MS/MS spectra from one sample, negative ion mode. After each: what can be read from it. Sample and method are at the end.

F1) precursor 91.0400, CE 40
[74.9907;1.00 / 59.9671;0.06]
Best ion formula, uncertain: C3H7O3-. A better scan would help confirm this. Much of the strong signal is not assigned to this ion. The spectrum may be mixed. Retention time: 0.4 min.

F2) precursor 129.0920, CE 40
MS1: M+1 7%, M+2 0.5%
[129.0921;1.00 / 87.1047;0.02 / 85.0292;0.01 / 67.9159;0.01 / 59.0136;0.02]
Peaks explained: 85.0292 C4H5O2-, 59.0136 C2H3O2-. C7H13O2-; most likely C7H14O2 as [M-H]-. No structure assigned. Estimated probability 0.83. Retention time: 0.4 min.

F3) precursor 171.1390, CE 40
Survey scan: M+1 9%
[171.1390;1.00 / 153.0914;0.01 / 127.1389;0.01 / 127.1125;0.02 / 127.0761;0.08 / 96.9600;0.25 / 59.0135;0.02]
C10H19O2-; most likely C10H20O2 as [M-H]-. No structure assigned. Retention time: 0.4 min.

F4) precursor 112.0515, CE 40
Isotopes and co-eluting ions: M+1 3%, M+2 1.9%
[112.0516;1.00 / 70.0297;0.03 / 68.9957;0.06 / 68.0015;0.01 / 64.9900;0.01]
The ion is C4H6N3O-. Retention time: 0.4 min.

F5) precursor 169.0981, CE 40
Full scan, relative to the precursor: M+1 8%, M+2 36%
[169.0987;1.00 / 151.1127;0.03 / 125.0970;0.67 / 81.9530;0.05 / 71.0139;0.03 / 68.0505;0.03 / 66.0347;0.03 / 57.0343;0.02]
Peaks explained: 71.0139 C3H3O2-, 66.0347 C4H4N-. The ion is C8H13N2O2-. Retention time: 0.4 min.

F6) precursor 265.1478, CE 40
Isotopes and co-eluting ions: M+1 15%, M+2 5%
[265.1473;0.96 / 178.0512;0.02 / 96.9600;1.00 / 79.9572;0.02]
C12H25O4S-; most likely C12H26O4S as [M-H]-. No structure assigned. Class: Organic sulfuric acids and derivatives. Estimated probability 0.90. Retention time: 0.4 min.
Ranked candidates for C12H26O4S [M-H]-: Dodecyl sulfate, CCCCCCCCCCCCOS(=O)(=O)O 30%; dodecan-6-yl hydrogen sulfate, CCCCCCC(CCCCC)OS(=O)(=O)O 6%; dodecan-5-yl hydrogen sulfate, CCCCCCCC(CCCC)OS(=O)(=O)O 6%; 7-methylundecyl hydrogen sulfate, CCCCC(C)CCCCCCOS(=O)(=O)O 4%; 2-methylundecyl hydrogen sulfate, CCCCCCCCCC(C)COS(=O)(=O)O 4%; other 50%

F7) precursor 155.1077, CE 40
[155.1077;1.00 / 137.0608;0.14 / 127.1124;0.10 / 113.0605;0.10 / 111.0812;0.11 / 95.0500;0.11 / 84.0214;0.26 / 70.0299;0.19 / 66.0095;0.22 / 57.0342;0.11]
Peaks explained: 113.0605 C6H9O2-, 111.0812 C7H11O-, 95.0500 C6H7O-, 57.0342 C3H5O-. Tentatively the lipid FA 9:1 (C9H16O2, [M-H]-). Estimated probability 0.52. The spectrum may be mixed. Retention time: 0.4 min.

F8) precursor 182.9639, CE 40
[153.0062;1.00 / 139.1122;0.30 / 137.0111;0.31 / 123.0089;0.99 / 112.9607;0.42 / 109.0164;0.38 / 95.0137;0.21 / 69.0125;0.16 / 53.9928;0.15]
Not annotated. The spectrum may be mixed. Retention time: 0.4 min.

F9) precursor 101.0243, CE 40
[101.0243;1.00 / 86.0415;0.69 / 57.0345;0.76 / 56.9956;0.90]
The ion is C4H5O3-. The spectrum may be mixed. Retention time: 0.4 min.

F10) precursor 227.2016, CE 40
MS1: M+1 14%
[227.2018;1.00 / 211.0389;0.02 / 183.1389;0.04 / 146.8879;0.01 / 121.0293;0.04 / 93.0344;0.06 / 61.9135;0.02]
C14H27O2-; most likely C14H28O2 as [M-H]-. No structure assigned. Retention time: 0.4 min.

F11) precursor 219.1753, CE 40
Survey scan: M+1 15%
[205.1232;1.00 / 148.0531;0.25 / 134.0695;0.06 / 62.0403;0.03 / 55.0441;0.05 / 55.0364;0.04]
Best ion formula, uncertain: C15H23O-. Much of the strong signal is not assigned to this ion. Retention time: 0.4 min.

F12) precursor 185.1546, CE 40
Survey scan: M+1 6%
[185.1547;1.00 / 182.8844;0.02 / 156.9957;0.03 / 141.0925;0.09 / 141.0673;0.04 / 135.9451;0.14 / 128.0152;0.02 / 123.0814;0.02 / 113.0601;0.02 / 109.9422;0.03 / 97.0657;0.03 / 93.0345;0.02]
Main product ions: 141.0925 C8H13O2-, 123.0814 C8H11O-, 97.0657 C6H9O-. C11H21O2-; most likely C11H22O2 as [M-H]-. No structure assigned. Retention time: 0.4 min.

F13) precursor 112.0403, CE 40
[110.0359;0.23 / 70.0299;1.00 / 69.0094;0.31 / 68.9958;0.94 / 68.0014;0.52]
C5H6NO2-; most likely C5H7NO2 as [M-H]-. No structure assigned. The spectrum may be mixed. Retention time: 0.4 min.

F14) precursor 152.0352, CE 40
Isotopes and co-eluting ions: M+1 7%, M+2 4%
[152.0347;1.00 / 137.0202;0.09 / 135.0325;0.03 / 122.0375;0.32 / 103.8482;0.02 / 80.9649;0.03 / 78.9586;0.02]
The ion is C7H6NO3-. A better scan would help confirm this. Retention time: 0.4 min.

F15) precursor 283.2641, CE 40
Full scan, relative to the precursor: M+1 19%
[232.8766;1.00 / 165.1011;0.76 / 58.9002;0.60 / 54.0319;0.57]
The ion is C18H35O2-. Much of the strong signal is not assigned to this ion. Retention time: 0.4 min.

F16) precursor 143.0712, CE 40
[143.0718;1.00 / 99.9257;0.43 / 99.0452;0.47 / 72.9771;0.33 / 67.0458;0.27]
The ion is C7H11O3-. The spectrum may be mixed. Retention time: 0.4 min.

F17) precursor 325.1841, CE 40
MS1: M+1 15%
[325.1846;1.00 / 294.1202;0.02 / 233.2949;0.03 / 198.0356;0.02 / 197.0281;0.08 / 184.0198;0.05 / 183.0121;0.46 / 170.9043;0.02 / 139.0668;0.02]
[M-H]- of C18H30O3S; a weak lead is 4-dodecan-6-ylbenzenesulfonic acid, CCCCCCC(CCCCC)c1ccc(S(=O)(=O)O)cc1 or something close to it. Estimated probability 0.52. Retention time: 0.5 min.
Ranked candidates for C18H30O3S [M-H]-: 4-dodecan-3-ylbenzenesulfonic acid, CCCCCCCCCC(CC)c1ccc(S(=O)(=O)O)cc1 30%; 4-dodecan-2-ylbenzenesulfonic acid, CCCCCCCCCCC(C)c1ccc(S(=O)(=O)O)cc1 9%; 4-dodecan-6-ylbenzenesulfonic acid, CCCCCCC(CCCCC)c1ccc(S(=O)(=O)O)cc1 3%; 4-(4,6,8-trimethylnonan-3-yl)benzenesulfonic acid, CCC(c1ccc(S(=O)(=O)O)cc1)C(C)CC(C)CC(C)C 3%; other 55%

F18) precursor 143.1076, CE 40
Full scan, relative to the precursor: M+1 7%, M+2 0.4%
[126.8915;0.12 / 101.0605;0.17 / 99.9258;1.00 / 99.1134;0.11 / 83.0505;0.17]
Assigned ions: 101.0605 C5H9O2-, 83.0505 C5H7O-. C8H15O2-; most likely C8H16O2 as [M-H]-. No structure assigned. Much of the strong signal is not assigned to this ion. Retention time: 0.5 min.

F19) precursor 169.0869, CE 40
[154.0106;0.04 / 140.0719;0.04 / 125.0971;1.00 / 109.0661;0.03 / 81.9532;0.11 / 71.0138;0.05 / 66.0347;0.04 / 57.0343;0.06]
C9H13O3-; most likely C9H14O3 as [M-H]-. No structure assigned. A better scan would help confirm this. Estimated probability 0.90. The spectrum may be mixed. Retention time: 0.5 min.
Ranked candidates for C9H14O3 [M-H]-: CC(=O)C1CC(C(=O)O)C1(C)C 13%; 2,2-dimethyl-4-oxocyclohexane-1-carboxylic acid, CC1(C)CC(=O)CCC1C(=O)O 7%; 3,3-dimethyl-4-oxocyclohexane-1-carboxylic acid, CC1(C)CC(C(=O)O)CCC1=O 4%; 2,2-dimethyl-5-oxocyclohexane-1-carboxylic acid, CC1(C)CCC(=O)CC1C(=O)O 4%; 1-methyl-2-oxabicyclo[2.2.2]octane-3-carboxylic acid, CC12CCC(CC1)C(C(=O)O)O2 3%; other 69%

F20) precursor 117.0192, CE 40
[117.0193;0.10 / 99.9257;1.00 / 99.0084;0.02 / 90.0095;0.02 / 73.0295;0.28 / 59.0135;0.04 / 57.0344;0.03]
The ion is C4H5O4-. The spectrum may be mixed. Retention time: 0.5 min.

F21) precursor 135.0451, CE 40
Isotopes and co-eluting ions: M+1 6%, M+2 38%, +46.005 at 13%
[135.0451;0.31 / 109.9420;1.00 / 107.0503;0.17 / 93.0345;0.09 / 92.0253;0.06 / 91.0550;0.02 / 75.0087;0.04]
C8H7O2-; most likely C8H8O2 as [M-H]-. No structure assigned. Much of the strong signal is not assigned to this ion. Retention time: 0.5 min.

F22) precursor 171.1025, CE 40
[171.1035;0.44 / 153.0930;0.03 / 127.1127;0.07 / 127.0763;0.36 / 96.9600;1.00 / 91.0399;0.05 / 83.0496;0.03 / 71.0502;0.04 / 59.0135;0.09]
Best ion formula, uncertain: C9H15O3-. The spectrum may be mixed. Retention time: 0.5 min.

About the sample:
Mass spectrometer: Thermo Q Exactive HF-X Orbitrap
Preparation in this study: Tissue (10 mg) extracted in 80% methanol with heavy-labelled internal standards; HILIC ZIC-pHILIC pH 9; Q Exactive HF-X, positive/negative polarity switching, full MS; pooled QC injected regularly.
Run details: run type: pooled QC; method: data-dependent MS/MS, negative mode; material: Brain; chromatography: HILIC; SeQuant ZIC- pHILIC (150 x 2.1mm,5um)
Title: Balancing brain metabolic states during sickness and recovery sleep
